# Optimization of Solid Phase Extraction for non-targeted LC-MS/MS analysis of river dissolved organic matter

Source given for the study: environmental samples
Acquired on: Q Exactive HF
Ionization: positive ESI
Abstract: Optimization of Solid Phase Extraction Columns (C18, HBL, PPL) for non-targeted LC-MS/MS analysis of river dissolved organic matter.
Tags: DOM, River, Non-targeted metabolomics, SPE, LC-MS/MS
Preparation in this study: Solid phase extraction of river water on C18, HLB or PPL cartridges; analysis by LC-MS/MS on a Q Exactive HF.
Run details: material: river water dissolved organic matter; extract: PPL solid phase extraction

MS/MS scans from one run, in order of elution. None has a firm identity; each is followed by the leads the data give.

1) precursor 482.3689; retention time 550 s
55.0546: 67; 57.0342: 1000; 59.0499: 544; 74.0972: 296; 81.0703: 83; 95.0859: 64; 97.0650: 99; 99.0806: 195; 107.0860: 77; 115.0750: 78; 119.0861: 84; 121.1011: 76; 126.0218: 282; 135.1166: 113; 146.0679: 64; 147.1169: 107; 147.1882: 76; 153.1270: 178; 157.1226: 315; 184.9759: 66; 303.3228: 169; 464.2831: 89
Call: Best ion formula, uncertain: C24H52NO8+. Confidence 0.88.
Annotated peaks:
- m/z 157.1226 C9H17O2+
- m/z 153.1270 C10H17O+
- m/z 147.1169 C11H15+
- m/z 135.1166 C10H15+
- m/z 121.1011 C9H13+
- m/z 119.0861 C9H11+
- m/z 115.0750 C6H11O2+
- m/z 107.0860 C8H11+
- m/z 99.0806 C6H11O+
- m/z 97.0650 C6H9O+
- m/z 95.0859 C7H11+
- m/z 81.0703 C6H9+
- m/z 59.0499 C3H7O+
- m/z 57.0342 C3H5O+
- m/z 55.0546 C4H7+

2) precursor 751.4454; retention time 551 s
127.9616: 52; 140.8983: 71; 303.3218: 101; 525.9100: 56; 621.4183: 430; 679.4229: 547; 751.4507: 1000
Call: Ranked ion formulas (unconfirmed): C35H68NaO15+ 0.13. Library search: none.

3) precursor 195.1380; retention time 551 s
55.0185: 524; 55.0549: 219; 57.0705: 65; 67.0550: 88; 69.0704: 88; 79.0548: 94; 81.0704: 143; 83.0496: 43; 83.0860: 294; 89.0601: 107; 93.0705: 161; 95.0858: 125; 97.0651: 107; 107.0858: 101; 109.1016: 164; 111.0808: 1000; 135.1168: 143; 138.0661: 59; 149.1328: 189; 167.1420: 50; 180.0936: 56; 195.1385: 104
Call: Ion C12H19O2+, likely [M+H]+ of C12H18O2; structure open. Confidence 0.84.
Annotated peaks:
- m/z 195.1385 C12H19O2+ precursor
- m/z 149.1328 C11H17+ loss of CH2O2
- m/z 135.1168 C10H15+ loss of C2H4O2
- m/z 111.0808 C7H11O+ loss of C5H8O
- m/z 109.1016 C8H13+ loss of C4H6O2
- m/z 107.0858 C8H11+ loss of C4H8O2
- m/z 97.0651 C6H9O+ loss of C6H10O
- m/z 95.0858 C7H11+ loss of C5H8O2
- m/z 93.0705 C7H9+ loss of C5H10O2
- m/z 83.0860 C6H11+ loss of C6H8O2
- m/z 83.0496 C5H7O+ loss of C7H12O
- m/z 81.0704 C6H9+ loss of C6H10O2
- m/z 79.0548 C6H7+ loss of C6H12O2
- m/z 69.0704 C5H9+ loss of C7H10O2
- m/z 67.0550 C5H7+ loss of C7H12O2
- m/z 57.0705 C4H9+ loss of C8H10O2
- m/z 55.0549 C4H7+ loss of C8H12O2
- m/z 55.0185 C3H3O+ loss of C9H16O

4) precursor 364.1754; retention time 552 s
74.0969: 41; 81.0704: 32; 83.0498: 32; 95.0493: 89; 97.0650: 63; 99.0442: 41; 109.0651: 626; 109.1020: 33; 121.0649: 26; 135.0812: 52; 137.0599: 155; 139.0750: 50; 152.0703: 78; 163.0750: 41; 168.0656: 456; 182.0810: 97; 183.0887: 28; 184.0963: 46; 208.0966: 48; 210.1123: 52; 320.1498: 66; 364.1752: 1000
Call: Ion C19H26NO6+, likely [M+H]+ of C19H25NO6; structure open. Confidence 0.80.
Annotated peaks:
- m/z 364.1752 C19H26NO6+ precursor
- m/z 320.1498 C17H22NO5+ loss of C2H4O
- m/z 210.1123 C11H16NO3+ loss of C8H10O3
- m/z 208.0966 C11H14NO3+ loss of C8H12O3
- m/z 184.0963 C9H14NO3+ loss of C10H12O3
- m/z 182.0810 C9H12NO3+ loss of C10H14O3
- m/z 168.0656 C8H10NO3+ loss of C11H16O3
- m/z 163.0750 C10H11O2+
- m/z 152.0703 C8H10NO2+
- m/z 139.0750 C8H11O2+
- m/z 137.0599 C8H9O2+
- m/z 135.0812 C9H11O+
- m/z 121.0649 C8H9O+
- m/z 109.1020 C8H13+
- m/z 109.0651 C7H9O+
- m/z 99.0442 C5H7O2+
- m/z 97.0650 C6H9O+
- m/z 95.0493 C6H7O+
- m/z 83.0498 C5H7O+
- m/z 81.0704 C6H9+
- m/z 74.0969 C4H12N+

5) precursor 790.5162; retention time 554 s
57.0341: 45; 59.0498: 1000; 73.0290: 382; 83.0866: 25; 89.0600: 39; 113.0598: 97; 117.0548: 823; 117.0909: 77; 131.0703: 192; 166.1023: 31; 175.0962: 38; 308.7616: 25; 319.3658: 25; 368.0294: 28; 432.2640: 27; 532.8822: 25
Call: By mass alone: 131.0703 C6H11O3+, 117.0909 C6H13O2+, 117.0548 C5H9O3+, 113.0598 C6H9O2+. No formula scored well. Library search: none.

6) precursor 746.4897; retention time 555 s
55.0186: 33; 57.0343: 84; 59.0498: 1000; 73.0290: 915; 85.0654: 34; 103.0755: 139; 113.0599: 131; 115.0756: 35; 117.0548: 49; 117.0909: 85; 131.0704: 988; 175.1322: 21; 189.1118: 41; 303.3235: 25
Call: Best ion formula, uncertain: C35H72NO15+. Confidence 0.51.
Annotated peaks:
- m/z 189.1118 C9H17O4+
- m/z 131.0704 C6H11O3+
- m/z 117.0909 C6H13O2+
- m/z 117.0548 C5H9O3+
- m/z 113.0599 C6H9O2+
- m/z 103.0755 C5H11O2+
- m/z 73.0290 C3H5O2+
- m/z 59.0498 C3H7O+
- m/z 57.0343 C3H5O+

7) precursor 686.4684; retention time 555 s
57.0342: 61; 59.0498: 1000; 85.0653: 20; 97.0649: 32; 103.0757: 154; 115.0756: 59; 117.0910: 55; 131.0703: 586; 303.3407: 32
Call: Ion C33H68NO13+, likely [M+NH4]+ of C33H64O13; structure open. Confidence 0.83.
Annotated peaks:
- m/z 131.0703 C6H11O3+
- m/z 117.0910 C6H13O2+
- m/z 115.0756 C6H11O2+
- m/z 103.0757 C5H11O2+
- m/z 59.0498 C3H7O+
- m/z 57.0342 C3H5O+

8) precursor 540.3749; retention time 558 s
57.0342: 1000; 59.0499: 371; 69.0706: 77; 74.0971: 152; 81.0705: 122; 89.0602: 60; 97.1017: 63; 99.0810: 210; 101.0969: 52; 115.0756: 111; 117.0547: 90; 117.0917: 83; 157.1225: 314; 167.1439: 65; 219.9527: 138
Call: By mass alone: 157.1225 C9H17O2+, 117.0547 C5H9O3+, 115.0756 C6H11O2+, 99.0810 C6H11O+, 97.1017 C7H13+, 89.0602 C4H9O2+. No formula scored well. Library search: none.

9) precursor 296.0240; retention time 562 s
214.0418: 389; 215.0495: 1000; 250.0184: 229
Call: [M+H]+ of C14H11Cl2NO2, probably Diclofenac, O=C(O)Cc1ccccc1Nc1c(Cl)cccc1Cl. Likely class: Benzene and substituted derivatives. Confidence 0.80.
Annotated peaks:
- m/z 250.0184 C13H10Cl2N+ loss of CH2O2
- m/z 215.0495 C13H10ClN+•
- m/z 214.0418 C13H9ClN+ loss of CH3ClO2
Candidates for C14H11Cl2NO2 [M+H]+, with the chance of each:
- Diclofenac, O=C(O)Cc1ccccc1Nc1c(Cl)cccc1Cl 80%
- 2-[3-amino-2-(2,6-dichlorophenyl)phenyl]acetic acid, Nc1cccc(CC(=O)O)c1-c1c(Cl)cccc1Cl 5%
- not listed 15%

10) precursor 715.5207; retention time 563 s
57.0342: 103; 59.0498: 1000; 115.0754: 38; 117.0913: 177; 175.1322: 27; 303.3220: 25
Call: [M+H]+ of C36H74O13, probably PPG (12), CC(O)COC(C)COC(C)COC(C)COC(C)COC(C)COC(C)COC(C)COC(C)COC(C)COC(C)COC(C)CO. Confidence 0.88.
Annotated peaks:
- m/z 117.0913 C6H13O2+
- m/z 59.0498 C3H7O+
- m/z 57.0342 C3H5O+
Candidates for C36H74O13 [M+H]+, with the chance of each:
- PPG (12), CC(O)COC(C)COC(C)COC(C)COC(C)COC(C)COC(C)COC(C)COC(C)COC(C)COC(C)COC(C)CO 88%
- not listed 12%

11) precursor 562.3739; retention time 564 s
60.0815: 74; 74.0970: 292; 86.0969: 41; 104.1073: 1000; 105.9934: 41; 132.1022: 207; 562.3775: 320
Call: [M+H]+ of C32H51NO7; probably LDGCC 22:6, CCC=CCC=CCC=CCC=CCC=CCC=CCCC(=O)OCC(O)COC(OCC[N+](C)(C)C)C(=O)[O-] or a near isomer. Confidence 0.86.
Annotated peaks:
- m/z 562.3775 C32H52NO7+ precursor
- m/z 132.1022 C6H14NO2+
- m/z 104.1073 C5H14NO+
- m/z 86.0969 C5H12N+
- m/z 74.0970 C4H12N+
- m/z 60.0815 C3H10N+
Candidates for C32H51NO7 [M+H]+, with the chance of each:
- LDGCC 22:6, CCC=CCC=CCC=CCC=CCC=CCC=CCCC(=O)OCC(O)COC(OCC[N+](C)(C)C)C(=O)[O-] 47%
- CCC=CCC=CCC=CCC=CCC=CCC=CCCC(=O)OC(CO)COC(OCC[N+](C)(C)C)C(=O)[O-] (in silico) 4%
- not listed 49%

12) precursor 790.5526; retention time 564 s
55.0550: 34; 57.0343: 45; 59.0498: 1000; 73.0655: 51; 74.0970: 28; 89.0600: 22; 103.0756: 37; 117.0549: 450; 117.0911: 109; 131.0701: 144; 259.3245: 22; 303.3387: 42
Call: By mass alone: 131.0701 C6H11O3+, 117.0911 C6H13O2+, 117.0549 C5H9O3+. No formula scored well. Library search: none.

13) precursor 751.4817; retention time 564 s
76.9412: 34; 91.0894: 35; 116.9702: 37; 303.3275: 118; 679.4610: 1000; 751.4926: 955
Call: Ion C36H72NaO14+, likely [M+Na]+ of C36H72O14; structure open. This ion alone may not settle the call. Confidence 0.86.
Annotated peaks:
- m/z 679.4610 C33H68NaO12+ loss of C3H4O2

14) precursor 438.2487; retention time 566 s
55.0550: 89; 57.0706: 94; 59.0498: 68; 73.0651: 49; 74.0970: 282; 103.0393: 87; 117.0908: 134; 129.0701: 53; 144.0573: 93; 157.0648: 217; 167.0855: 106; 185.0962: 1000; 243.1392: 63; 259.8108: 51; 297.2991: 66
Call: Best ion formula, uncertain: C23H36NO7+. Confidence 0.89.
Annotated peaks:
- m/z 243.1392 C16H19O2+ loss of C7H17NO5
- m/z 185.0962 C13H13O+
- m/z 167.0855 C13H11+
- m/z 157.0648 C11H9O+
- m/z 129.0701 C10H9+
- m/z 117.0908 C6H13O2+
- m/z 103.0393 C4H7O3+
- m/z 73.0651 C4H9O+
- m/z 59.0498 C3H7O+
- m/z 57.0706 C4H9+
- m/z 55.0550 C4H7+

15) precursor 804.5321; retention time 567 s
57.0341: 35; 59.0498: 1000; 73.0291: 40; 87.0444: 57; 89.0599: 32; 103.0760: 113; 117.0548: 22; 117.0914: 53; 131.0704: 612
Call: By mass alone: 131.0704 C6H11O3+, 117.0914 C6H13O2+, 103.0760 C5H11O2+, 87.0444 C4H7O2+. No formula scored well. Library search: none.

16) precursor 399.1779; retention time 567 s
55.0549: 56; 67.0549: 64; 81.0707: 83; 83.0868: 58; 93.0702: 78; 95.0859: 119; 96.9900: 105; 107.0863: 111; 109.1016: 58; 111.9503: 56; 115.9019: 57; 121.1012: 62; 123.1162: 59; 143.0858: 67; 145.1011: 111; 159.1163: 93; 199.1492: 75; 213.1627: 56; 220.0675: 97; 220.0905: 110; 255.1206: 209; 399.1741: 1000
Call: By mass alone: 145.1011 C11H13+, 143.0858 C11H11+, 121.1012 C9H13+, 109.1016 C8H13+, 95.0859 C7H11+, 93.0702 C7H9+. No formula scored well. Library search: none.

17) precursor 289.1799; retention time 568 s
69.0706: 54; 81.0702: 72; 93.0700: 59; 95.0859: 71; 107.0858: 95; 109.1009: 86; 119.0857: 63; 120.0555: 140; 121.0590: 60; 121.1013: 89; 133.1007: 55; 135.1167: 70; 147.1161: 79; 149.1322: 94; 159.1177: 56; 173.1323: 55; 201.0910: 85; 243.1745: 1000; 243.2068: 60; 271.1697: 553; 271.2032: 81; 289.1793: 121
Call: Ion formula C18H25O3+; adduct and structure open. A better scan would help confirm this. Confidence 0.97.
Annotated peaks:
- m/z 289.1793 C18H25O3+ precursor
- m/z 271.1697 C18H23O2+ loss of H2O
- m/z 243.1745 C17H23O+ loss of CH2O2
- m/z 201.0910 C13H13O2+ loss of C5H12O
- m/z 173.1323 C13H17+ loss of C5H8O3
- m/z 159.1177 C12H15+ loss of C6H10O3
- m/z 149.1322 C11H17+ loss of C7H8O3
- m/z 147.1161 C11H15+ loss of C7H10O3
- m/z 135.1167 C10H15+ loss of C8H10O3
- m/z 133.1007 C10H13+ loss of C8H12O3
- m/z 121.1013 C9H13+ loss of C9H12O3
- m/z 119.0857 C9H11+ loss of C9H14O3
- m/z 109.1009 C8H13+ loss of C10H12O3
- m/z 107.0858 C8H11+ loss of C10H14O3
- m/z 95.0859 C7H11+ loss of C11H14O3
- m/z 93.0700 C7H9+ loss of C11H16O3
- m/z 81.0702 C6H9+
- m/z 69.0706 C5H9+

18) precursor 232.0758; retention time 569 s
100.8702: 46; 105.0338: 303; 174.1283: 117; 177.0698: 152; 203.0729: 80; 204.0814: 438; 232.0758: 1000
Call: [M+H-H2O]+ of C16H11NO2, probably 2-Cyano-3,3-diphenylacrylic acid, N#CC(C(=O)O)=C(c1ccccc1)c1ccccc1. Confidence 0.78.
Annotated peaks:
- m/z 232.0758 C16H10NO+ precursor
- m/z 204.0814 C15H10N+ loss of CO
- m/z 203.0729 C15H9N+•
- m/z 177.0698 C14H9+ loss of C2HNO
- m/z 105.0338 C7H5O+ loss of C9H5N
Candidates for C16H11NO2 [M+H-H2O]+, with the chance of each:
- 2-Cyano-3,3-diphenylacrylic acid, N#CC(C(=O)O)=C(c1ccccc1)c1ccccc1 78%
- not listed 22%

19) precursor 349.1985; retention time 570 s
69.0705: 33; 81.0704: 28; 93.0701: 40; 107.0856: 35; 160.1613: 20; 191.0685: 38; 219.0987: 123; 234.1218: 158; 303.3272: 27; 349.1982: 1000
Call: Best ion formula, uncertain: C18H30NaO5+. This ion alone may not settle the call. Confidence 0.66.
Annotated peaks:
- m/z 349.1982 C18H30NaO5+ precursor
- m/z 219.0987 C11H16NaO3+ loss of C7H14O2
- m/z 191.0685 C9H12NaO3+ loss of C9H18O2
- m/z 107.0856 C8H11+
- m/z 93.0701 C7H9+
- m/z 81.0704 C6H9+
- m/z 69.0705 C5H9+

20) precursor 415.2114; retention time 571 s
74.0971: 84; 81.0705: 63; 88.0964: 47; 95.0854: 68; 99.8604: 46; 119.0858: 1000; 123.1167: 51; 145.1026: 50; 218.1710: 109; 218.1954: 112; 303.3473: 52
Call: Best ion formula, uncertain: C24H31O6+. Confidence 0.74.
Annotated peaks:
- m/z 123.1167 C9H15+
- m/z 119.0858 C9H11+
- m/z 95.0854 C7H11+
- m/z 81.0705 C6H9+

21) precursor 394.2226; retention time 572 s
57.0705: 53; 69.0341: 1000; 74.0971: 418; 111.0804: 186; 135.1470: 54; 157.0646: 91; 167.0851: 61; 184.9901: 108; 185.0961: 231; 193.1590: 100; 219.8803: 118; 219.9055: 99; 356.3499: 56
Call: Best ion formula, uncertain: C21H32NO6+. This ion alone may not settle the call. Confidence 0.85.
Annotated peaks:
- m/z 193.1590 C13H21O+
- m/z 185.0961 C13H13O+
- m/z 167.0851 C13H11+
- m/z 157.0646 C11H9O+
- m/z 111.0804 C7H11O+
- m/z 69.0341 C4H5O+
- m/z 57.0705 C4H9+

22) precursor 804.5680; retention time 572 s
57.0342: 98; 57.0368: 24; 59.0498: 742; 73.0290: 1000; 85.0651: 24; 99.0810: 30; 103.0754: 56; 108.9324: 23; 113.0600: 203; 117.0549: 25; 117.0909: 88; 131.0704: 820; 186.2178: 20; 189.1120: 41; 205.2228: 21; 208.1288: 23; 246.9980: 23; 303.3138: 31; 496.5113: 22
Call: [M+NH4]+ of C39H78O15; best candidate, uncertain: CC(O)COC(C)COC(C)COC(C)COC(C)COC(C)COC(C)COC(C)COC(C)COC(C)COC(C)COC(C)COCCC(=O)O. Confidence 0.66.
Annotated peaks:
- m/z 189.1120 C9H17O4+
- m/z 131.0704 C6H11O3+
- m/z 117.0909 C6H13O2+
- m/z 113.0600 C6H9O2+
- m/z 103.0754 C5H11O2+
- m/z 73.0290 C3H5O2+
- m/z 59.0498 C3H7O+
- m/z 57.0342 C3H5O+
Candidates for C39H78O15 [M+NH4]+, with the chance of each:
- CC(O)COC(C)COC(C)COC(C)COC(C)COC(C)COC(C)COC(C)COC(C)COC(C)COC(C)COC(C)COCCC(=O)O 66%
- not listed 34%
